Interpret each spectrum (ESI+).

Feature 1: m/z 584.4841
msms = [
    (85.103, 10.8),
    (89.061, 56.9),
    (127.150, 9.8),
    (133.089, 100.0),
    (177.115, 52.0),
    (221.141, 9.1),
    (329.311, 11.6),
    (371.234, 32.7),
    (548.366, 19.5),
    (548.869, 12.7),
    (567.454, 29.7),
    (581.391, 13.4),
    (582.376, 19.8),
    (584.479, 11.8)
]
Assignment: Tentative composition C34H66NO6+. The call may need more than this one scan. Eluted at 7.7 min.
Peak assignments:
- 85.103: C6H13+

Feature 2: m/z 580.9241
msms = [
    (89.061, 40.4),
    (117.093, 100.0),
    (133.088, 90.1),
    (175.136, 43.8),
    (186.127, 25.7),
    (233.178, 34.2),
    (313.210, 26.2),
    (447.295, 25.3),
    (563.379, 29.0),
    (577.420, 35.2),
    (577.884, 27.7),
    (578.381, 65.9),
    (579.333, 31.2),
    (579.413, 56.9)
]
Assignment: Low-mass fragments fit 117.093 C6H13O2+, 89.061 C4H9O2+. Often a marker: 89.061 (polyethylene glycol unit); isomers are possible. Eluted at 8.0 min.

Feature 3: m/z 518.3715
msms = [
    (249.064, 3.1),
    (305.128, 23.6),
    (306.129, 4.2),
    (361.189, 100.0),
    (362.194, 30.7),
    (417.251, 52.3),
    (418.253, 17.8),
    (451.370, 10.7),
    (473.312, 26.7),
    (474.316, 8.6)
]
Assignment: Tentative formulas, best first: C27H52NO8+ (score 0.25, explains 83%). Neutral losses: C2H7N to 473.312. Eluted at 9.2 min.

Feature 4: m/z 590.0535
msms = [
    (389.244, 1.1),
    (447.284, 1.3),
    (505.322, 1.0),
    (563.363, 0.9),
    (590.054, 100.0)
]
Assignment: Reads as inorganic or metal-containing ion. This scan alone may not settle the call. Eluted at 10.3 min.

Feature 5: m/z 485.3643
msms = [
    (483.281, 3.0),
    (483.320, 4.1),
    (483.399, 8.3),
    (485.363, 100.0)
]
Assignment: Composition C29H50NaO4+; not identified further. This ion alone may not settle the call. Eluted at 8.2 min.

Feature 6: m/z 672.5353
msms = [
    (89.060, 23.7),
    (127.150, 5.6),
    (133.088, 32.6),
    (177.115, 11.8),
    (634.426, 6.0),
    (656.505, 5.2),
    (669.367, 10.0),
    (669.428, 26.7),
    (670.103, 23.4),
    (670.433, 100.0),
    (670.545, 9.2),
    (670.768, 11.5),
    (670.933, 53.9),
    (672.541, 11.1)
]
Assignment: Low-mass fragments fit 127.150 C9H19+, 89.060 C4H9O2+. Often a marker: 89.060 (polyethylene glycol unit); isomers are possible. Eluted at 8.0 min.

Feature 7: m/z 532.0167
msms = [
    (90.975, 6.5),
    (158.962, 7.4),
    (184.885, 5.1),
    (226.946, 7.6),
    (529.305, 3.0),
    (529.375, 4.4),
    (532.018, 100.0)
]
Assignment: Reads as inorganic or metal-containing ion. Eluted at 9.5 min.

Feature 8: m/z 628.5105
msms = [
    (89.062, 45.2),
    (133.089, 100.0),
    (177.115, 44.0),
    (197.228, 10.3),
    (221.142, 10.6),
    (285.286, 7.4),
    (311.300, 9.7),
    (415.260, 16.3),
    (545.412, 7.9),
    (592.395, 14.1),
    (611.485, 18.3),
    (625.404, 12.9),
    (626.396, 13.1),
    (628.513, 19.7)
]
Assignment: Neutral losses: NH3 to 611.485. Eluted at 7.7 min.

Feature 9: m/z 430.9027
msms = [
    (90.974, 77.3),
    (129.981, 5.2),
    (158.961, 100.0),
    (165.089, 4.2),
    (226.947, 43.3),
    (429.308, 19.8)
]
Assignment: Reads as inorganic or metal-containing ion. Eluted at 10.6 min.

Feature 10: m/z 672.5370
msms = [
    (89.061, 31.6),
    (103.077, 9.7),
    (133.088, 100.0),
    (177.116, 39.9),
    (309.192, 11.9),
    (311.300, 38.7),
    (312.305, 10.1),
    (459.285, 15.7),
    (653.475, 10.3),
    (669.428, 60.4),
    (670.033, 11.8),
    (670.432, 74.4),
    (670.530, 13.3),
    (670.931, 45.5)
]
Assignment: Low-mass fragments fit 89.061 C4H9O2+. Often a marker: 89.061 (polyethylene glycol unit); isomers are possible. Eluted at 7.9 min.

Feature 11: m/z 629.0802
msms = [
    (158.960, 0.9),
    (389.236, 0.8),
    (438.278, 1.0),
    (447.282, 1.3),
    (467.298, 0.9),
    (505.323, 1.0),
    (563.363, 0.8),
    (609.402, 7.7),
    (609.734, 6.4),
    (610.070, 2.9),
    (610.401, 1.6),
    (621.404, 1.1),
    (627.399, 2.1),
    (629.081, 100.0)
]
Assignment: Reads as inorganic or metal-containing ion. This scan alone may not settle the call. Eluted at 10.6 min.

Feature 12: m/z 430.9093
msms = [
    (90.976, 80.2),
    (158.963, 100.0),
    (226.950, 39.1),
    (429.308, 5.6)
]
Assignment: Reads as inorganic or metal-containing ion. Eluted at 11.7 min.

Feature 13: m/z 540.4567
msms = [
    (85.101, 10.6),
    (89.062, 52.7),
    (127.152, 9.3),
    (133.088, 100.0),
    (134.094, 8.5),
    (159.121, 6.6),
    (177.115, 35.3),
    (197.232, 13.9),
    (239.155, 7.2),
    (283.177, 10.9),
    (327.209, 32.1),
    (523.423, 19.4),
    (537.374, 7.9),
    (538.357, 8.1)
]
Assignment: Low-mass fragments fit 89.062 C4H9O2+, 85.101 C6H13+. Often a marker: 89.062 (polyethylene glycol unit); isomers are possible. Eluted at 7.7 min.

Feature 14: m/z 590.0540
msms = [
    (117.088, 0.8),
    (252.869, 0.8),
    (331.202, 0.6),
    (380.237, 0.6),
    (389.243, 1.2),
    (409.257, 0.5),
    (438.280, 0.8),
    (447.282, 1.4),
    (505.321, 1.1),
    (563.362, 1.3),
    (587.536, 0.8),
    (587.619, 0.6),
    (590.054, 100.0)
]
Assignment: Reads as inorganic or metal-containing ion. This scan alone may not settle the call. Eluted at 10.2 min.

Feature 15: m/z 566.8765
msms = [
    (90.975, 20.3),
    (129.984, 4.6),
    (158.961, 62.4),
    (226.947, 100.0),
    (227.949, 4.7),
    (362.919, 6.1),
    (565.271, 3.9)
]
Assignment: Reads as inorganic or metal-containing ion. Eluted at 11.1 min.

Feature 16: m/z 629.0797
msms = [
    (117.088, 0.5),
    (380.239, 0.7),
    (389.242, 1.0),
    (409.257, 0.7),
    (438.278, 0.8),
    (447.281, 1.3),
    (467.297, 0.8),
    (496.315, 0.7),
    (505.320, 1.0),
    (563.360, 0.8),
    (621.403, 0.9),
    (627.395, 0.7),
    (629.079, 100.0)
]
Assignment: Reads as inorganic or metal-containing ion. This scan alone may not settle the call. Eluted at 10.6 min.

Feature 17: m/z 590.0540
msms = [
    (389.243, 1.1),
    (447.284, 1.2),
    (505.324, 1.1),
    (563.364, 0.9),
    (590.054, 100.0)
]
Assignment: Reads as inorganic or metal-containing ion. This scan alone may not settle the call. Eluted at 10.2 min.

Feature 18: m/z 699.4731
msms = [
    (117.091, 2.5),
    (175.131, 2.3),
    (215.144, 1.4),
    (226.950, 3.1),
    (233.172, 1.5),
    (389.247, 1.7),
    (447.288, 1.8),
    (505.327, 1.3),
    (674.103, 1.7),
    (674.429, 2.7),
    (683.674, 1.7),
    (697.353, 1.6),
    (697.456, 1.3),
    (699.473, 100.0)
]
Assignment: No confident match or formula. Eluted at 8.9 min.

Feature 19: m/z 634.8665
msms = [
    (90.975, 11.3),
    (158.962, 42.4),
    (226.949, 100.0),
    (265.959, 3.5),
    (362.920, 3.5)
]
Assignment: Reads as inorganic or metal-containing ion. Eluted at 11.4 min.

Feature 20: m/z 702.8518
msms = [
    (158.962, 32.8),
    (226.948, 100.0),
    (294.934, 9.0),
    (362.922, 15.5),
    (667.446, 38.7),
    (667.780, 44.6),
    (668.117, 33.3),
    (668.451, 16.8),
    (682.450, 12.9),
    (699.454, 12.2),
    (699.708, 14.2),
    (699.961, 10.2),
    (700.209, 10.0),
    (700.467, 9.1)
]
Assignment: Likely salt cluster ion: C7H14O21P2Na9+. This scan alone may not settle the call. Eluted at 11.3 min.

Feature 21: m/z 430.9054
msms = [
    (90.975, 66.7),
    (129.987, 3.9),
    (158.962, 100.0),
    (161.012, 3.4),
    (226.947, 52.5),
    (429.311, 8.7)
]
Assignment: Reads as inorganic or metal-containing ion. Eluted at 11.1 min.

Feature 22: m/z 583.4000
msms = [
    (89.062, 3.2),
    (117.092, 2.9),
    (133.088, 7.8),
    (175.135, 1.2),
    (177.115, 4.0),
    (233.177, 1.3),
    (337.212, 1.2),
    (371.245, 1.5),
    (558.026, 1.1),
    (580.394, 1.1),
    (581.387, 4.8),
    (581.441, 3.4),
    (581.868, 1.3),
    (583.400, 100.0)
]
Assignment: Low-mass fragments fit 89.062 C4H9O2+. Often a marker: 89.062 (polyethylene glycol unit); isomers are possible. Eluted at 8.0 min.

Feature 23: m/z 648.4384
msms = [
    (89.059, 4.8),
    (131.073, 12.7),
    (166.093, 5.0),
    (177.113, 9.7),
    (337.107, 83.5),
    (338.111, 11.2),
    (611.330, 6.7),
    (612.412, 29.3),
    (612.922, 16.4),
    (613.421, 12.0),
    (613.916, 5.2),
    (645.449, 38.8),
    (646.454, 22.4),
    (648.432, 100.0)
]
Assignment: Neutral losses: 2 H2O to 612.412. Low-mass fragments fit 89.059 C4H9O2+. Eluted at 8.3 min.

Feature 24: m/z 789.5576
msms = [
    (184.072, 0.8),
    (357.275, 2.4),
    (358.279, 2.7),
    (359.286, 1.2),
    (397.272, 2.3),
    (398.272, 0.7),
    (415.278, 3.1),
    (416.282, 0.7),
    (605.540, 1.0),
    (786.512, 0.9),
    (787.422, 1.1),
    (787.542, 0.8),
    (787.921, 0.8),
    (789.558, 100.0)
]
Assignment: Tentative composition C48H78NaO7+. Eluted at 8.9 min.

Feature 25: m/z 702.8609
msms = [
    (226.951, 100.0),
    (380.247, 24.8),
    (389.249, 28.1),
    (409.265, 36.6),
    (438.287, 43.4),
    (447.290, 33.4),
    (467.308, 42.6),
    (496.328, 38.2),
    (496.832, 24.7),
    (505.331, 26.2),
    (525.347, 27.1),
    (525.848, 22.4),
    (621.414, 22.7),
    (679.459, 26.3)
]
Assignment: Likely salt cluster ion: C7H14O21P2Na9+. This scan alone may not settle the call. Eluted at 11.9 min.

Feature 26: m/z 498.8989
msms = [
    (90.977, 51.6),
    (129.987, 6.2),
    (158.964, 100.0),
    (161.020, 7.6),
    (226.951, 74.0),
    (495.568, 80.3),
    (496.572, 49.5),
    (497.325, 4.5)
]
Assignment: Reads as inorganic or metal-containing ion. Eluted at 12.0 min.

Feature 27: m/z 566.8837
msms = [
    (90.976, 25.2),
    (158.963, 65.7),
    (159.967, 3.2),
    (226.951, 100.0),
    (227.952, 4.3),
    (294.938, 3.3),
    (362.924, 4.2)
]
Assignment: Reads as inorganic or metal-containing ion. Eluted at 11.7 min.

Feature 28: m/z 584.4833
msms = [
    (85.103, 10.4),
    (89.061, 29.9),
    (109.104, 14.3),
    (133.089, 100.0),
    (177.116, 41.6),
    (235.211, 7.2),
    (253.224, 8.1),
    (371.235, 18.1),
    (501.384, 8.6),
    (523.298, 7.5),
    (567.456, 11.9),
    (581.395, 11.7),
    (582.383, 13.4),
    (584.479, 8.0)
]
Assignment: Neutral losses: NH3 to 567.456. Low-mass fragments fit 89.061 C4H9O2+, 85.103 C6H13+. Often a marker: 89.061 (polyethylene glycol unit); isomers are possible. Eluted at 7.7 min.

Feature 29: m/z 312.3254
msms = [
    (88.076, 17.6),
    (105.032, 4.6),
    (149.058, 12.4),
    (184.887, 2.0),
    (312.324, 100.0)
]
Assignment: Likely formula C20H41NO ([M+H]+, ion C20H42NO+). Eluted at 8.8 min.

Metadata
Organism or sample type: Homo sapiens
Mass spectrometer: impact
This injection: material: feces; clinical group: healthy; extract: methanol-water (1:1); method: C18 reverse phase, positive ESI, Bruker Maxis Impact
Data set: SEED Grants - - Fecal
